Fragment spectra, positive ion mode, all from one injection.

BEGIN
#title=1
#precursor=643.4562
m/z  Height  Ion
67.0550  85  C5H7+
79.0549  54  C6H7+
81.0705  58  C6H9+
91.0548  44  C7H7+
93.0704  55  C7H9+
95.0497  58  C6H7O+
109.0651  62  C7H9O+
135.0805  49  C9H11O+
291.1953  100  C18H27O3+
335.2579  83  C21H35O3+
END
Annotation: Tentative composition C39H63O7+. CE 27.5.

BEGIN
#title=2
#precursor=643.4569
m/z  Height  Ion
67.0550  89  C5H7+
79.0549  61  C6H7+
81.0705  68  C6H9+
91.0548  45  C7H7+
93.0704  54  C7H9+
95.0497  70  C6H7O+
109.0652  76  C7H9O+
135.0806  47  C9H11O+
291.1955  100  C18H27O3+
335.2576  45  C21H35O3+
END
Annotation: Tentative composition C39H63O7+. CE 27.5.

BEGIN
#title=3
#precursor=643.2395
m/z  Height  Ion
439.1358  13
441.1927  34  C26H25N4O3+
453.1530  15  C23H23N3O7+•
467.1712  24
468.1789  15
481.1477  12  C24H23N3O8+•
555.2239  34  C31H31N4O6+ (C3H4O3 lost)
583.2185  100  C32H31N4O7+ (C2H4O2 lost)
615.2449  13  C33H35N4O8+ (CO lost)
643.2388  48  precursor
END
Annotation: Tentative composition C34H35N4O9+. CE 27.5.

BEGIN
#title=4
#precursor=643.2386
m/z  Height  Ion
117.0702  9  C9H9+
123.0442  10  C7H7O2+
145.0648  15  C10H9O+
167.0703  100  C9H11O3+
173.0598  21  C11H9O2+
181.0495  52  C9H9O4+
385.1280  28  C21H21O7+
417.1541  18  C22H25O8+
511.1237  17  C26H23O11+ (C7H16O2 lost)
643.2377  27  precursor
END
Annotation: Likely formula C33H38O13 ([M+H]+, ion C33H39O13+). Likely class: Furanoid lignans. CE 27.5.

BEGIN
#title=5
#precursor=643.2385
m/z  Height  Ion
117.0701  9  C9H9+
123.0443  8  C7H7O2+
145.0648  15  C10H9O+
167.0704  100  C9H11O3+
173.0598  20  C11H9O2+
181.0495  47  C9H9O4+
357.1332  7  C20H21O6+
385.1281  38  C21H21O7+
417.1543  14  C22H25O8+
643.2381  34  precursor
END
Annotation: Likely formula C33H38O13 ([M+H]+, ion C33H39O13+). Likely class: Furanoid lignans. CE 27.5.

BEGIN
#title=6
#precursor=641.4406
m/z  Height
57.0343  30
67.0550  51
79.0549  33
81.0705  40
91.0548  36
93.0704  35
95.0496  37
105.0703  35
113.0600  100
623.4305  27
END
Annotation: Losses from the precursor: H2O to 623.4305. By mass alone: 113.0600 C6H9O2+, 105.0703 C8H9+, 95.0496 C6H7O+, 93.0704 C7H9+, 91.0548 C7H7+. Possible markers: 91.0548 (benzyl or tropylium). CE 27.5.

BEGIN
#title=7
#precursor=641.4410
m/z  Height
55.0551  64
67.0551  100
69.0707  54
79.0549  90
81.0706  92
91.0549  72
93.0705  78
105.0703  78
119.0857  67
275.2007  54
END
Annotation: By mass alone: 119.0857 C9H11+, 105.0703 C8H9+. CE 27.5.

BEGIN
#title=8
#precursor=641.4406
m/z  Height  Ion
67.0550  71  C5H7+
79.0549  72  C6H7+
81.0705  72  C6H9+
91.0548  67  C7H7+
93.0704  67  C7H9+
105.0703  62  C8H9+
107.0859  61  C8H11+
119.0858  43  C9H11+
275.2006  100  C18H27O2+
349.2369  40  C21H33O4+
END
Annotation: Likely formula C39H60O7 ([M+H]+, ion C39H61O7+). CE 27.5.
Structure candidates for C39H60O7 [M+H]+, most likely first: CCC=CCC1C(=O)C=CC1CCCCCCCC(=O)OCC(CO)OC(=O)CCCCCCCC1C=CC(=O)C1CC=CCC (in silico) 0.13; CCC=CCC1C(=O)C=CC1CCCCCCCC(=O)OCC(O)COC(=O)CCCCCCCC1C=CC(=O)C1CC=CCC (in silico) 0.04; not listed 0.83

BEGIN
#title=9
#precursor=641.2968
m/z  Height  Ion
67.0551  9  C5H7+
79.0549  10  C6H7+
81.0705  11  C6H9+
91.0547  8  C7H7+
93.0704  10  C7H9+
275.2007  12  C18H27O2+
435.2190  9  C28H27N4O+
449.1961  13
581.2762  31  C34H37N4O5+ (C2H4O2 lost)
641.2968  100  precursor
END
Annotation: Tentative composition C36H41N4O7+. This spectrum alone may not be enough to confirm it. CE 27.5.

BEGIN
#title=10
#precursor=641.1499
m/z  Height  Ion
81.0341  5  C5H5O+
89.0391  7  C7H5+
117.0338  20  C8H5O+
137.0234  7  C7H5O3+
145.0284  49  C9H5O2+
149.0598  7  C9H9O2+
153.0181  3
177.0546  100  C10H9O3+
303.0498  53  C15H11O7+
321.0968  7  C16H17O7+
END
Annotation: Tentatively Quercetin-3-O-(6"-feruloyl)-.beta.-galactopyranoside, COc1cc(C=CC(=O)OCC2OC(Oc3c(-c4ccc(O)c(O)c4)oc4cc(O)cc(O)c4c3=O)C(O)C(O)C2O)ccc1O or a related isomer (C31H28O15, [M+H]+). Likely class: Flavonoids. CE 27.5.
Structure candidates for C31H28O15 [M+H]+, most likely first: Quercetin-3-O-(6"-feruloyl)-.beta.-galactopyranoside, COc1cc(C=CC(=O)OCC2OC(Oc3c(-c4ccc(O)c(O)c4)oc4cc(O)cc(O)c4c3=O)C(O)C(O)C2O)ccc1O 0.15; not listed 0.85

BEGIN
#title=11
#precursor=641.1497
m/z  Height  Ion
81.0342  4  C5H5O+
89.0391  6  C7H5+
117.0337  19  C8H5O+
137.0233  6  C7H5O3+
145.0284  46  C9H5O2+
149.0598  6  C9H9O2+
177.0546  100  C10H9O3+
180.0880  12
303.0498  53  C15H11O7+
321.0963  7  C16H17O7+
END
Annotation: Tentatively Quercetin-3-O-(6"-feruloyl)-.beta.-galactopyranoside, COc1cc(C=CC(=O)OCC2OC(Oc3c(-c4ccc(O)c(O)c4)oc4cc(O)cc(O)c4c3=O)C(O)C(O)C2O)ccc1O or a related isomer (C31H28O15, [M+H]+). Likely class: Flavonoids. CE 27.5.
Structure candidates for C31H28O15 [M+H]+, most likely first: Quercetin-3-O-(6"-feruloyl)-.beta.-galactopyranoside, COc1cc(C=CC(=O)OCC2OC(Oc3c(-c4ccc(O)c(O)c4)oc4cc(O)cc(O)c4c3=O)C(O)C(O)C2O)ccc1O 0.15; not listed 0.85

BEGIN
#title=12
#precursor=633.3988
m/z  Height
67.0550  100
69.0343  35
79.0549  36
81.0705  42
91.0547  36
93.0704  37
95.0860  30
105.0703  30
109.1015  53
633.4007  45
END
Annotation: By mass alone: 109.1015 C8H13+, 105.0703 C8H9+, 95.0860 C7H11+, 93.0704 C7H9+, 91.0547 C7H7+. Possible markers: 91.0547 (benzyl or tropylium). CE 27.5.

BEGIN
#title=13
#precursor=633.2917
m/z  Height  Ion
122.0603  7  C7H8NO+
162.0763  17  C6H12NO4+
249.1022  7  C16H13N2O+
251.1178  8  C16H15N2O+
432.1919  45  C25H26N3O4+
460.1872  7  C26H26N3O5+ (C8H15NO3 lost)
492.2129  100  C27H30N3O6+ (C7H11NO2 lost)
573.2706  12  C32H37N4O6+ (C2H4O2 lost)
601.2668  9  C33H37N4O7+ (CH4O lost)
633.2879  16  precursor
END
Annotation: Likely formula C34H40N4O8 ([M+H]+, ion C34H41N4O8+). Likely class: Tetrapyrroles and derivatives. CE 27.5.
Structure candidates for C34H40N4O8 [M+H]+, most likely first: C=CC1=C(C)C(CC2=NC(=C3c4[nH]c(CC5NC(=O)C(C)=C5CCO)c(C)c4C(=O)C3C(=O)OC)C(CCC(=O)O)C2C)NC1=O (in silico) 0.15; COC(=O)C1C(=O)c2c([nH]c(Cc3[nH]c(C=O)c(C)c3CCO)c2C)C1=C1N=C(CC2NC(=O)C(C)=C2C)C(C)C1CCC(=O)O (in silico) 0.03; not listed 0.82

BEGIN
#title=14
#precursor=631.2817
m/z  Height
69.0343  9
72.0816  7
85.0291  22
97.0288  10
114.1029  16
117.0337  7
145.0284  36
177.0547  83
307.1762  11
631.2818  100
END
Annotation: Formula candidates: C27H43N4O13+, score 0.49. Losses from the precursor: C12H20O10 to 307.1762. By mass alone: 114.1029 C5H12N3+, 97.0288 C5H5O2+. CE 27.5.

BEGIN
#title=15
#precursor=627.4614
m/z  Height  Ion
67.0550  100  C5H7+
79.0549  86  C6H7+
81.0705  92  C6H9+
91.0548  65  C7H7+
93.0704  73  C7H9+
95.0860  70  C7H11+
105.0703  62  C8H9+
107.0859  68  C8H11+
275.2006  69  C18H27O2+
609.4504  62  C39H61O5+ (H2O lost)
END
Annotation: Tentative composition C39H63O6+. CE 27.5.

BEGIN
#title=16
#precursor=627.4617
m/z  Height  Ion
67.0550  82  C5H7+
79.0549  73  C6H7+
81.0706  100  C6H9+
91.0548  54  C7H7+
93.0704  67  C7H9+
95.0860  58  C7H11+
105.0704  52  C8H9+
119.0858  45  C9H11+
275.2008  59  C18H27O2+
627.4617  45  precursor
END
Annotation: Tentative composition C39H63O6+. CE 27.5.

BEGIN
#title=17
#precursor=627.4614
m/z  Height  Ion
67.0550  100  C5H7+
79.0549  70  C6H7+
81.0705  86  C6H9+
91.0548  56  C7H7+
93.0704  75  C7H9+
95.0860  57  C7H11+
105.0703  50  C8H9+
275.2009  52  C18H27O2+
609.4512  52  C39H61O5+ (H2O lost)
627.4621  52  precursor
END
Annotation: Tentative composition C39H63O6+. CE 27.5.

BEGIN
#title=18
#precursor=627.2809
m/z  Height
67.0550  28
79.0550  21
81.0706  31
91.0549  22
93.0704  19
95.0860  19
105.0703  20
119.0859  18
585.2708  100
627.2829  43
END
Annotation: Losses from the precursor: C2H2O to 585.2708. By mass alone: 119.0859 C9H11+, 105.0703 C8H9+, 95.0860 C7H11+, 93.0704 C7H9+. CE 27.5.

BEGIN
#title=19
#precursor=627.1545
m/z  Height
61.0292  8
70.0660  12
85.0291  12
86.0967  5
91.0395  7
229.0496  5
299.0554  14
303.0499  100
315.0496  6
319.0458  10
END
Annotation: Losses from the precursor: C12H20O10 to 303.0499. By mass alone: 91.0395 C3H7O3+, 86.0967 C5H12N+. CE 27.5.

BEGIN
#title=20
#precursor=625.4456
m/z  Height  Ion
55.0551  34  C4H7+
67.0550  53  C5H7+
79.0549  38  C6H7+
81.0706  52  C6H9+
91.0548  39  C7H7+
93.0704  33  C7H9+
95.0860  34  C7H11+
105.0703  34  C8H9+
607.4351  45  C39H59O5+ (H2O lost)
625.4459  100  precursor
END
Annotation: Tentative composition C39H61O6+. CE 27.5.

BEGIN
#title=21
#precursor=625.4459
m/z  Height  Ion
67.0550  89  C5H7+
69.0707  78  C5H9+
79.0549  58  C6H7+
81.0705  83  C6H9+
91.0548  69  C7H7+
93.0704  60  C7H9+
95.0861  63  C7H11+
105.0703  74  C8H9+
607.4349  58  C39H59O5+ (H2O lost)
625.4461  100  precursor
END
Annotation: Tentative composition C39H61O6+. CE 27.5.

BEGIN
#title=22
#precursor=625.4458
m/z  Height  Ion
55.0551  40  C4H7+
67.0550  63  C5H7+
79.0549  45  C6H7+
81.0705  59  C6H9+
91.0547  41  C7H7+
93.0704  49  C7H9+
95.0860  43  C7H11+
105.0702  46  C8H9+
607.4352  39  C39H59O5+ (H2O lost)
625.4457  100  precursor
END
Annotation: Tentative composition C39H61O6+. CE 27.5.

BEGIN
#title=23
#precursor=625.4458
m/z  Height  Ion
67.0551  60  C5H7+
79.0549  44  C6H7+
81.0706  56  C6H9+
91.0547  39  C7H7+
93.0705  45  C7H9+
95.0861  37  C7H11+
105.0703  40  C8H9+
119.0859  37  C9H11+
607.4355  47  C39H59O5+ (H2O lost)
625.4466  100  precursor
END
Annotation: Tentative composition C39H61O6+. CE 27.5.

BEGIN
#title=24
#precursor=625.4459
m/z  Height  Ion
67.0551  79  C5H7+
69.0706  88  C5H9+
79.0549  61  C6H7+
81.0706  89  C6H9+
91.0548  71  C7H7+
93.0705  67  C7H9+
95.0861  57  C7H11+
105.0703  77  C8H9+
607.4353  57  C39H59O5+ (H2O lost)
625.4474  100  precursor
END
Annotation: Tentative composition C39H61O6+. CE 27.5.

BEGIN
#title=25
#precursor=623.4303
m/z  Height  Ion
67.0550  40  C5H7+
79.0548  31  C6H7+
81.0705  43  C6H9+
91.0547  32  C7H7+
93.0704  29  C7H9+
105.0702  32  C8H9+
275.2005  41  C18H27O2+
545.2567  74
563.2624  69
605.2770  100
END
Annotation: Tentative composition C39H59O6+. CE 27.5.

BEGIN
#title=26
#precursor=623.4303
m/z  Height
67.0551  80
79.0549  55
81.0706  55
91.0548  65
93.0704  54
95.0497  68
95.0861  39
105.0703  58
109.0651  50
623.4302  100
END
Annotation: By mass alone: 109.0651 C7H9O+, 105.0703 C8H9+, 95.0861 C7H11+, 95.0497 C6H7O+, 93.0704 C7H9+, 91.0548 C7H7+. Possible markers: 91.0548 (benzyl or tropylium). CE 27.5.

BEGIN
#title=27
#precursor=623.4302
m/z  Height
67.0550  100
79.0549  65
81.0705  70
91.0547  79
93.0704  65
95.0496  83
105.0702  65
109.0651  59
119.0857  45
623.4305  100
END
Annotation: By mass alone: 119.0857 C9H11+, 109.0651 C7H9O+, 105.0702 C8H9+, 95.0496 C6H7O+, 93.0704 C7H9+, 91.0547 C7H7+. Possible markers: 91.0547 (benzyl or tropylium). CE 27.5.

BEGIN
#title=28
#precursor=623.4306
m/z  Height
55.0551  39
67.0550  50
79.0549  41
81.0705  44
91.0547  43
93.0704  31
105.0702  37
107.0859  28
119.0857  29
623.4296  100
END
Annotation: By mass alone: 119.0857 C9H11+, 107.0859 C8H11+, 105.0702 C8H9+, 93.0704 C7H9+, 91.0547 C7H7+. Possible markers: 91.0547 (benzyl or tropylium). CE 27.5.

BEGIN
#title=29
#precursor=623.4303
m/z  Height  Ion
67.0550  94  C5H7+
79.0549  63  C6H7+
81.0705  72  C6H9+
91.0548  65  C7H7+
93.0704  57  C7H9+
95.0497  97  C6H7O+
95.0861  43  C7H11+
105.0703  60  C8H9+
109.0651  51  C7H9O+
623.4282  100  precursor
END
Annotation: Tentative composition C39H59O6+. CE 27.5.

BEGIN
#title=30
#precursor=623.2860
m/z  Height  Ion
433.2004  6  C27H29O5+ (C9H10N4O lost)
445.1963  5
447.2212  5
458.2097  6
459.2173  6
460.2271  5  C32H30NO2+ (C4H9N3O4 lost)
533.2564  9
563.2635  8
605.2745  9  C36H37N4O5+ (H2O lost)
623.2858  100  precursor
END
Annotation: Tentative composition C36H39N4O6+. CE 27.5.

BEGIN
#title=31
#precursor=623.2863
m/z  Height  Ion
81.0705  5  C6H9+
405.2095  12  C29H27NO+•
417.1643  7  C33H21+
431.1826  6
432.1950  9
433.2022  10
519.2389  22  C32H31N4O3+ (C4H8O3 lost)
563.2652  15  C34H35N4O4+ (C2H4O2 lost)
579.2645  6
623.2861  100  precursor
END
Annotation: Tentative composition C36H39N4O6+. CE 27.5.

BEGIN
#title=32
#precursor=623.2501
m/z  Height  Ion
55.0551  29  C4H7+
67.0551  40  C5H7+
79.0549  29  C6H7+
81.0706  39  C6H9+
91.0548  33  C7H7+
95.0861  26  C7H11+
105.0704  30  C8H9+
545.2188  53  C33H29N4O4+ (C2H6O3 lost)
605.2394  100  C35H33N4O6+ (H2O lost)
623.2534  81  precursor
END
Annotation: Likely formula C35H34N4O7 ([M+H]+, ion C35H35N4O7+). CE 27.5.

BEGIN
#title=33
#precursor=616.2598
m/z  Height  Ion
106.0417  28  C7H6O+•
121.0650  30  C8H9O+
149.0597  50  C9H9O2+
153.0909  14  C9H13O2+
161.0597  20  C10H9O2+
177.0546  23  C10H9O3+
181.0858  22  C10H13O3+
191.0702  23  C11H11O3+
193.0861  24  C11H13O3+
209.0808  100  C11H13O4+
END
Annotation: Tentatively COc1cc(C=CCO)cc(OC)c1OC(CO)C(O)c1cc(OC)c(OC2OC(CO)C(O)C(O)C2O)c(OC)c1 or a related isomer (C28H38O14, [M+NH4]+). CE 27.5.

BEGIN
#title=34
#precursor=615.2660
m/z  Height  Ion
72.0815  18  C4H10N+
97.0764  15  C5H9N2+
110.0240  21  C5H4NO2+
114.1028  23  C5H12N3+
147.0440  37  C9H7O2+
152.0706  30  C8H10NO2+
177.0546  23  C10H9O3+
194.0926  18  C9H12N3O2+
277.1657  12
615.2695  100  precursor
END
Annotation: Tentative composition C30H39N4O10+. CE 27.5.

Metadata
Organism listed for the study: Albizia julibrissin
Instrument: Q Exactive
Project: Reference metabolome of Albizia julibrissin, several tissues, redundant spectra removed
